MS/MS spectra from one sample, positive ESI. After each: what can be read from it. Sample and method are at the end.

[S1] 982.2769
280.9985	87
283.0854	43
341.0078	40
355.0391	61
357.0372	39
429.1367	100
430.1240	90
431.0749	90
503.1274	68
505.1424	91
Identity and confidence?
Likely siloxane background ion. This scan alone may not settle the call. RT = 67.7 min

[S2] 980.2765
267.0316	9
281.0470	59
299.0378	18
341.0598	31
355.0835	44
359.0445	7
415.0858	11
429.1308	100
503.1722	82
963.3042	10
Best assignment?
Likely siloxane background ion. This scan alone may not settle the call. RT = 67.7 min

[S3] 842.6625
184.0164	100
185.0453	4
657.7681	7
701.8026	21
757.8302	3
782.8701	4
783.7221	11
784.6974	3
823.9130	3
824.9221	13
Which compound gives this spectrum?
A weak lead: PC 40:2, C48H92NO8P, [M+H]+. RT = 67.6 min.
Annotated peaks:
  184.0164: C7H7NO3P+

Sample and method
Organism or sample type: Homo sapiens
Mass spectrometer: LTQ Orbitrap Velos
Run details: treatment: icMERS-CoV infection; time: 36 h; method: lipidomics LC-MS/MS, positive mode, HSS T3, LTQ Orbitrap Velos; material: primary lung fibroblasts
Data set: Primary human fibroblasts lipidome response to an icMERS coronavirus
